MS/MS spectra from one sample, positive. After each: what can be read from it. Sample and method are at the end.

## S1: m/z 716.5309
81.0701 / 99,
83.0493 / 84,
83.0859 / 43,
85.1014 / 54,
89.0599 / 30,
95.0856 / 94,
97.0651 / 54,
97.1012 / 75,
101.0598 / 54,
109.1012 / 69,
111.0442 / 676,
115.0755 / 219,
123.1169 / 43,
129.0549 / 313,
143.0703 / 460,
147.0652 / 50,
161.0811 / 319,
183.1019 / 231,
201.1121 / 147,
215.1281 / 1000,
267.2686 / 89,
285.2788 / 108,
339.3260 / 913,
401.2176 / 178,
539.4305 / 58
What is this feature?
Formula candidates: C39H74NO10+ (score 0.76, explains 100%). If C39H74NO10+: fragment formulas: 539.4305 C32H59O6+, 401.2176 C20H33O8+, 339.3260 C22H43O2+, 285.2788 C18H37O2+, 267.2686 C18H35O+, 215.1281 C11H19O4+, 201.1121 C10H17O4+, 183.1019 C10H15O3+, 161.0811 C7H13O4+, 147.0652 C6H11O4+, 143.0703 C7H11O3+, 123.1169 C9H15+, 115.0755 C6H11O2+, 111.0442 C6H7O2+, 109.1012 C8H13+, 101.0598 C5H9O2+, 97.1012 C7H13+, 97.0651 C6H9O+, 95.0856 C7H11+, 85.1014 C6H13+, 83.0859 C6H11+, 83.0493 C5H7O+, 81.0701 C6H9+. RT = 6.4 min

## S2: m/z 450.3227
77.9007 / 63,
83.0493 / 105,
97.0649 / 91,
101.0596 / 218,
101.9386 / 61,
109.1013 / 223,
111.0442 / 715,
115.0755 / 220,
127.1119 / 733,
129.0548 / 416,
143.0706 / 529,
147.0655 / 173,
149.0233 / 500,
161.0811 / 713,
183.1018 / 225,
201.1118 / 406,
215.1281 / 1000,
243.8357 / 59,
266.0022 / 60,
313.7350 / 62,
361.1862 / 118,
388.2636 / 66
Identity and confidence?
Tentative composition C26H44NO5+. RT = 6.3 min.
Peaks:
83.0493 C5H7O+
97.0649 C6H9O+
101.0596 C5H9O2+
109.1013 C8H13+
111.0442 C6H7O2+
115.0755 C6H11O2+
127.1119 C8H15O+
143.0706 C7H11O3+
147.0655 C6H11O4+
149.0233 C8H5O3+
161.0811 C7H13O4+
183.1018 C10H15O3+
201.1118 C10H17O4+
215.1281 C11H19O4+

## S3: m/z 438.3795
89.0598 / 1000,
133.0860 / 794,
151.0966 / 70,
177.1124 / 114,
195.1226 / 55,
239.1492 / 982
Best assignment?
Likely formula C23H48O6 ([M+NH4]+, ion C23H52NO6+). Class: Organooxygen compounds. RT = 6.5 min.
Peaks:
151.0966 C6H15O4+
195.1226 C8H19O5+
239.1492 C10H23O6+
Structure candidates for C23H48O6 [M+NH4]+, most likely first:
2-[2-[2-[2-(2-tridecoxyethoxy)ethoxy]ethoxy]ethoxy]ethanol, CCCCCCCCCCCCCOCCOCCOCCOCCOCCO: 20%
CCCCCCCCCCCC(C)OCCOCCOCCOCCOCCO (in silico): 11%
other: 69%

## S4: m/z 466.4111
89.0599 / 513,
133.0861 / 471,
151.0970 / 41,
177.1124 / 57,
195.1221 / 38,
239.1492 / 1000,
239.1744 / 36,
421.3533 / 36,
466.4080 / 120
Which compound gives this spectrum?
Likely formula C25H52O6 ([M+NH4]+, ion C25H56NO6+). RT = 6.5 min.
Peaks:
151.0970 C6H15O4+
239.1492 C10H23O6+
466.4080 C25H56NO6+ (precursor)
Structure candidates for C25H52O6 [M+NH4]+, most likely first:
CCCCCCCCCCCCCCCOCCOCCOCCOCCOCCO: 29%
CCCCCCCCCCCCCC(C)OCCOCCOCCOCCOCCO (in silico): 6%
other: 65%

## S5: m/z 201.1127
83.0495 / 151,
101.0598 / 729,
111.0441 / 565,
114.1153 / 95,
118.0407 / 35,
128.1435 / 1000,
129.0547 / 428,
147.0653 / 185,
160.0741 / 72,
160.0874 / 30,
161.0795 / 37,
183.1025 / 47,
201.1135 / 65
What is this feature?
Ion formula C10H17O4+; adduct and structure open. Possibly formed in the source. RT = 6.4 min.
Peaks:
83.0495 C5H7O+
101.0598 C5H9O2+
111.0441 C6H7O2+
147.0653 C6H11O4+
183.1025 C10H15O3+
201.1135 C10H17O4+ (precursor)

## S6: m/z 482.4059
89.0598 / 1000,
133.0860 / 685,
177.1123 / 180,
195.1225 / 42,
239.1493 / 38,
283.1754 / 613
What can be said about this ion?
Likely formula C25H52O7 ([M+NH4]+, ion C25H56NO7+). RT = 6.5 min.
Peaks:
195.1225 C8H19O5+
283.1754 C12H27O7+
Structure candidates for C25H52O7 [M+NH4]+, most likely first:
CCCCCCCCCCCCCOCCOCCOCCOCCOCCOCCO: 27%
CCCCCCCCCCCC(C)OCCOCCOCCOCCOCCOCCO (in silico): 8%
other: 65%

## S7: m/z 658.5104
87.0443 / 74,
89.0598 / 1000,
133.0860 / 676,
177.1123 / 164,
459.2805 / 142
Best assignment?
Likely formula C33H68O11 ([M+NH4]+, ion C33H72NO11+). Class: Organooxygen compounds. RT = 6.4 min.
Peaks:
87.0443 C4H7O2+
89.0598 C4H9O2+
133.0860 C6H13O3+
177.1123 C8H17O4+
459.2805 C20H43O11+
Structure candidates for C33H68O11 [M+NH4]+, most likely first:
C13-Alcohol-10-ethoxylate, CCCCCCCCCCCCCOCCOCCOCCOCCOCCOCCOCCOCCOCCOCCO: 23%
CCCCCCCCCCCC(C)OCCOCCOCCOCCOCCOCCOCCOCCOCCOCCO: 20%
CC(C)CCCCCCCCCCOCCOCCOCCOCCOCCOCCOCCOCCOCCOCCO: 5%
other: 52%

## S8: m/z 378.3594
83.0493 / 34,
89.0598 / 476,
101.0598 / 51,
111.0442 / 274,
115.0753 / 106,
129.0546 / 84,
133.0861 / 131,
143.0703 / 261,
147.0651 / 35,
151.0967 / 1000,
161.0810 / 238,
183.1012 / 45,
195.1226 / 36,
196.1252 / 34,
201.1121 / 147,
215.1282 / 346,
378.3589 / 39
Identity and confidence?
[M+NH4]+ of C21H44O4; a weak lead is 2-[2-(2-pentadecoxyethoxy)ethoxy]ethanol, CCCCCCCCCCCCCCCOCCOCCOCCO or something close to it. RT = 6.5 min.
Peaks:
101.0598 C5H9O2+
115.0753 C6H11O2+
151.0967 C6H15O4+
378.3589 C21H48NO4+ (precursor)
Structure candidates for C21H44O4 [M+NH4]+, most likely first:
2-[2-(2-pentadecoxyethoxy)ethoxy]ethanol, CCCCCCCCCCCCCCCOCCOCCOCCO: 27%
other: 73%

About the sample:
Mass spectrometer: Q Exactive
Study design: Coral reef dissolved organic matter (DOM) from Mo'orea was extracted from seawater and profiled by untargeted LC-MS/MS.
Method: Q Exactive LC-MS/MS, PPL extract
Run type: blank
Title: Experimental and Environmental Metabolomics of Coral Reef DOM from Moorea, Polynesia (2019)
